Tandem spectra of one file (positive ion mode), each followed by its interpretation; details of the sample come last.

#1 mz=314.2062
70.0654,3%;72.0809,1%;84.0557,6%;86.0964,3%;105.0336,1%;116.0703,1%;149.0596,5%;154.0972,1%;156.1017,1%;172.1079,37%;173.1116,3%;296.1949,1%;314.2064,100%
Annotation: Tentatively CC(C)=CCCC(C(=O)O)C1CN(CC(O)CCO)C(=N)N1 (C15H27N3O4, [M+H]+). Estimated probability 0.53. Eluted at 2.3 min.
Ranked candidates for C15H27N3O4 [M+H]+: CC(C)=CCCC(C(=O)O)C1CN(CC(O)CCO)C(=N)N1 0.53; none of these 0.47

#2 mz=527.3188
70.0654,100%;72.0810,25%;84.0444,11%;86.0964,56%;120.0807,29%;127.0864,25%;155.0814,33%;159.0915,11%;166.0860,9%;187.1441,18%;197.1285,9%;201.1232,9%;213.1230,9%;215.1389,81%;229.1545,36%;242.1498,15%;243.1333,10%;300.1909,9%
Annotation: Ion C24H43N6O7+, likely [M+H]+ of C24H42N6O7; structure open. Estimated probability 0.84. Eluted at 2.5 min.

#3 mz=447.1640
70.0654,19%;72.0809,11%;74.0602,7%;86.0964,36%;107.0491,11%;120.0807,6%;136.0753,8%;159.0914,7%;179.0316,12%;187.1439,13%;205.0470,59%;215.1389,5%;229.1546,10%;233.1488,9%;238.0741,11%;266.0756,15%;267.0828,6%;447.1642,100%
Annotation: Fragments with one fitting formula: 159.0914 C10H11N2+, 86.0964 C5H12N+, 74.0602 C3H8NO+, 72.0809 C4H10N+, 70.0654 C4H8N+. Eluted at 2.4 min.

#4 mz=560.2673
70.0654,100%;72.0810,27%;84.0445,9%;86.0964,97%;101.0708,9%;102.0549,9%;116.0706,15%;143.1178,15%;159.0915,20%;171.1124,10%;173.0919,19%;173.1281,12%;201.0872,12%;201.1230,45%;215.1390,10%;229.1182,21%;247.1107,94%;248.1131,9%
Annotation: Tentative composition C25H39N5NaO8+. This ion alone may not settle the call. Estimated probability 0.63. Eluted at 2.3 min.

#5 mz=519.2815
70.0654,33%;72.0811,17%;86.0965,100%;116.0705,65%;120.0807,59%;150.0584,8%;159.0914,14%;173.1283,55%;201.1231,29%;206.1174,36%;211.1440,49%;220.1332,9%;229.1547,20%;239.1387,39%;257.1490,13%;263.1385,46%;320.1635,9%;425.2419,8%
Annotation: Ion C26H39N4O7+, likely [M+H]+ of C26H38N4O7; structure open. A better scan would help confirm this. Estimated probability 0.88. Eluted at 2.5 min.

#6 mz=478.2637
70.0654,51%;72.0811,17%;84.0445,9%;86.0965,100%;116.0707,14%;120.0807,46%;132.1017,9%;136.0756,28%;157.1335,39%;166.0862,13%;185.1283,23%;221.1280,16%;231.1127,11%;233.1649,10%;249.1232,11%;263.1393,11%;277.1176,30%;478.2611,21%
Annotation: Ion C23H36N5O6+, likely [M+H]+ of C23H35N5O6; structure open. A better scan would help confirm this. Estimated probability 0.88. Eluted at 2.5 min.
Ranked candidates for C23H35N5O6 [M+H]+: CC(C)C(NC(=O)C(NC(=O)C(Cc1ccccc1)NC(=O)C(N)CC(N)=O)C(C)C)C(=O)O (in silico) 0.17; none of these 0.83

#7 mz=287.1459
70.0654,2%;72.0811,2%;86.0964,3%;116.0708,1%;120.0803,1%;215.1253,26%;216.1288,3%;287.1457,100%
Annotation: Fragments with one fitting formula: 86.0964 C5H12N+, 72.0811 C4H10N+, 70.0654 C4H8N+. Eluted at 2.5 min.

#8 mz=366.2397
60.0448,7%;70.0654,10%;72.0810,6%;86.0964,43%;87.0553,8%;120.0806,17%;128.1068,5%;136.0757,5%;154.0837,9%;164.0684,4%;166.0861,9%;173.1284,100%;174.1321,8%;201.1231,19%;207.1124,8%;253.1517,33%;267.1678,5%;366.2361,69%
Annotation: Fragments with one fitting formula: 120.0806 C8H10N+, 87.0553 C3H7N2O+, 86.0964 C5H12N+, 70.0654 C4H8N+, 60.0448 C2H6NO+. Eluted at 2.4 min.

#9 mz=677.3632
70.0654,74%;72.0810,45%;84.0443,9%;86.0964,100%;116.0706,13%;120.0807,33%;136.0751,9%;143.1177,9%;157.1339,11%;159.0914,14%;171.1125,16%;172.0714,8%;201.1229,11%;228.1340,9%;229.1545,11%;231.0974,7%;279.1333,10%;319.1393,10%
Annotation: Fragments with one fitting formula: 159.0914 C10H11N2+, 120.0807 C8H10N+, 86.0964 C5H12N+, 72.0810 C4H10N+, 70.0654 C4H8N+. Eluted at 2.4 min.

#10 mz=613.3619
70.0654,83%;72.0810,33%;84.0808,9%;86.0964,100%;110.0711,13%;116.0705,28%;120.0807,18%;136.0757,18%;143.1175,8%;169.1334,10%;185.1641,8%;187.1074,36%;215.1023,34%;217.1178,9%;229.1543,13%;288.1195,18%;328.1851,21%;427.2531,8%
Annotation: Fragments with one fitting formula: 120.0807 C8H10N+, 116.0705 C5H10NO2+, 86.0964 C5H12N+, 72.0810 C4H10N+, 70.0654 C4H8N+. Eluted at 2.4 min.

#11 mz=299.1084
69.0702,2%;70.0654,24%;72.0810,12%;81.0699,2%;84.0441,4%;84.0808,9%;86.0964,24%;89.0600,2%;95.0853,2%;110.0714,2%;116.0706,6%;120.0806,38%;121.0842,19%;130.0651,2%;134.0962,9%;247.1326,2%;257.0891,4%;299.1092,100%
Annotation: Fragments with one fitting formula: 86.0964 C5H12N+, 84.0808 C5H10N+, 84.0441 C4H6NO+, 72.0810 C4H10N+, 70.0654 C4H8N+. Eluted at 2.4 min.

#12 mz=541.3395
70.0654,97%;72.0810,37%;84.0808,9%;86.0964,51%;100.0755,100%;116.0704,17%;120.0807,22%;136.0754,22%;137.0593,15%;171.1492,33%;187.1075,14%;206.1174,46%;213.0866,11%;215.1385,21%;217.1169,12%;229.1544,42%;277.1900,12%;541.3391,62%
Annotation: Ion C30H45N4O5+, likely [M+H]+ of C30H44N4O5; structure open. A better scan would help confirm this. Estimated probability 0.79. Eluted at 2.4 min.

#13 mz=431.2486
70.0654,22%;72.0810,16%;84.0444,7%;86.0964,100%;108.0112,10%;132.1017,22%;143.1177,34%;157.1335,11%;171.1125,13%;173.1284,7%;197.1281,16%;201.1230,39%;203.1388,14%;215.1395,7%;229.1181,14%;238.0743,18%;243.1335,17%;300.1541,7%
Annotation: Ion C19H35N4O7+, likely [M+H]+ of C19H34N4O7; structure open. Estimated probability 0.90. Eluted at 2.4 min.

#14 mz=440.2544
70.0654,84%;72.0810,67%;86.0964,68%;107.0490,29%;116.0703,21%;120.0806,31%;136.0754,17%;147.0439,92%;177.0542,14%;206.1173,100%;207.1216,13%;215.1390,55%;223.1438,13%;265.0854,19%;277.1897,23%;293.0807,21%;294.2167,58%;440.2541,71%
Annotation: Tentative composition C25H34N3O4+. Estimated probability 0.69. Eluted at 2.4 min.

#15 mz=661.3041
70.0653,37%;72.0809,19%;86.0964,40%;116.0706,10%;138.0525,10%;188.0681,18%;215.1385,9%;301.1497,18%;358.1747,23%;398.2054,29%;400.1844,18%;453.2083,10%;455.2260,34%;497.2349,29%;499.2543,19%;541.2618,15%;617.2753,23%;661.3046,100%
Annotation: Ion C30H46N4NaO11+, likely [M+Na]+ of C30H46N4O11; structure open. Estimated probability 0.89. Eluted at 2.5 min.
Ranked candidates for C30H46N4O11 [M+Na]+: CC(C)CC(NC(=O)C(NCC(=O)C(O)C(O)C(O)CO)C(C)O)C(=O)NC(Cc1ccccc1)C(=O)N1CCCC1C(=O)O (in silico) 0.09; CC(C)CC(NC(=O)C1CCCN1C(=O)C(NCC(=O)C(O)C(O)C(O)CO)C(C)O)C(=O)NC(Cc1ccccc1)C(=O)O (in silico) 0.07; none of these 0.84

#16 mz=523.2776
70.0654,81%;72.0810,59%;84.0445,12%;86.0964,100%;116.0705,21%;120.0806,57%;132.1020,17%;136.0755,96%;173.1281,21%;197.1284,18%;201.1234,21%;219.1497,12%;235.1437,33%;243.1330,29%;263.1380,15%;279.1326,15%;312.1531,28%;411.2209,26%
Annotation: Tentative composition C25H39N4O8+. This ion alone may not settle the call. Estimated probability 0.72. Eluted at 2.4 min.

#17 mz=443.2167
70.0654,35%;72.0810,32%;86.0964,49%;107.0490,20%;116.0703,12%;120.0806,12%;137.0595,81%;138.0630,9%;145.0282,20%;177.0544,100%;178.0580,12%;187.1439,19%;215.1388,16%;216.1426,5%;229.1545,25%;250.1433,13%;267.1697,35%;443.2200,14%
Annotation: Tentative composition C24H31N2O6+. Estimated probability 0.86. Eluted at 2.4 min.

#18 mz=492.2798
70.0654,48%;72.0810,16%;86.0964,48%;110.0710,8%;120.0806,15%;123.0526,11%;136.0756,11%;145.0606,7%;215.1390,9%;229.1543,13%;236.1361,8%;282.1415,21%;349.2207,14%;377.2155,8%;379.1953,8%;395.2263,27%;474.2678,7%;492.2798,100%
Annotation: Ion C22H39N5NaO6+, likely [M+Na]+ of C22H39N5O6; structure open. This ion alone may not settle the call. Estimated probability 0.87. Eluted at 2.5 min.

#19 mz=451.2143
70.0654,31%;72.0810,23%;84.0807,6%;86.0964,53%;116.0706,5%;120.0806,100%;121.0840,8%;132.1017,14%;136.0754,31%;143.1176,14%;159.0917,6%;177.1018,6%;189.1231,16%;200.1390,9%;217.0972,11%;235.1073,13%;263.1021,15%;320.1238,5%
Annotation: Fragments with one fitting formula: 159.0917 C10H11N2+, 120.0806 C8H10N+, 86.0964 C5H12N+, 72.0810 C4H10N+, 70.0654 C4H8N+. Eluted at 2.4 min.

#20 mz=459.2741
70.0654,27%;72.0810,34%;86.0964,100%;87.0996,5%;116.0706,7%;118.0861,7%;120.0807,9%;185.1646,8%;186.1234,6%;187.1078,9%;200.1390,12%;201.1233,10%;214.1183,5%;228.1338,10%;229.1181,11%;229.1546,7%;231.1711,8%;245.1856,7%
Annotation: Fragments with one fitting formula: 120.0807 C8H10N+, 116.0706 C5H10NO2+, 86.0964 C5H12N+, 72.0810 C4H10N+, 70.0654 C4H8N+. Eluted at 2.5 min.

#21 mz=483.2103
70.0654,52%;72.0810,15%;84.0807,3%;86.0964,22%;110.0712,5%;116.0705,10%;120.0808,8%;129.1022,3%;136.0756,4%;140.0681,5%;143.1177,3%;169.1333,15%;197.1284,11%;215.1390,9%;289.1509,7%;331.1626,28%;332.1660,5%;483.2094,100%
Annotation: Candidate ion formulas, none certain: C26H31N2O7+ (92% of fragment height). Fragments with one fitting formula: 120.0808 C8H10N+, 116.0705 C5H10NO2+, 86.0964 C5H12N+, 72.0810 C4H10N+, 70.0654 C4H8N+. Eluted at 2.4 min.

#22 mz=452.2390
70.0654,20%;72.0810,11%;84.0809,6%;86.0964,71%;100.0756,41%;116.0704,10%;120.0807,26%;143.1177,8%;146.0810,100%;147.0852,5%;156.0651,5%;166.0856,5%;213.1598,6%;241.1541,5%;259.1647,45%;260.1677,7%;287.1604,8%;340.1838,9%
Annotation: Ion C22H34N3O7+, likely [M+H]+ of C22H33N3O7; structure open. Estimated probability 0.87. Eluted at 2.5 min.

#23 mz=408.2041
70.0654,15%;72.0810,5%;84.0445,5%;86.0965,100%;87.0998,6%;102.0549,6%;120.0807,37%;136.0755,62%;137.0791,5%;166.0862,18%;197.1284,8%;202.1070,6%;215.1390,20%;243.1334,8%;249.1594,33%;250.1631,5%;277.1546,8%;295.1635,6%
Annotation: Candidate ion formulas, none certain: C20H31N3O4P+ (94% of fragment height). Fragments with one fitting formula: 120.0807 C8H10N+, 102.0549 C4H8NO2+, 86.0965 C5H12N+, 72.0810 C4H10N+, 70.0654 C4H8N+. Eluted at 2.5 min.

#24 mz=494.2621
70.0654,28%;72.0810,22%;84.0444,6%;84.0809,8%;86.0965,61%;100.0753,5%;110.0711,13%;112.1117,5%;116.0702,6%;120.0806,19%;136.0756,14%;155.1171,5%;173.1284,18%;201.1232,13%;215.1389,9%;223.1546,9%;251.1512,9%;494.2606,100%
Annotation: Ion C26H37N3NaO5+, likely [M+Na]+ of C26H37N3O5; structure open. This ion alone may not settle the call. Estimated probability 0.88. Eluted at 2.3 min.

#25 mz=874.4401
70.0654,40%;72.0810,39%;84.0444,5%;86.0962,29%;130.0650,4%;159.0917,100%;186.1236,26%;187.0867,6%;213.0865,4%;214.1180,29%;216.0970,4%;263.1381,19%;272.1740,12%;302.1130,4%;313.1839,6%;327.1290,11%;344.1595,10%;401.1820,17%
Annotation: Fragments with one fitting formula: 159.0917 C10H11N2+, 86.0962 C5H12N+, 84.0444 C4H6NO+, 72.0810 C4H10N+, 70.0654 C4H8N+. Eluted at 2.4 min.

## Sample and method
Organism: Mus musculus
MS platform: Q Exactive
Preparation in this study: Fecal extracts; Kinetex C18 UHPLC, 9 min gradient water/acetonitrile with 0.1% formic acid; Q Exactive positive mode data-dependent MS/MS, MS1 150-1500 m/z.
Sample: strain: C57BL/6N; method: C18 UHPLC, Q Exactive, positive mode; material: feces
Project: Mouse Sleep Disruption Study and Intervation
Keywords: Sleep Disruption
Accession: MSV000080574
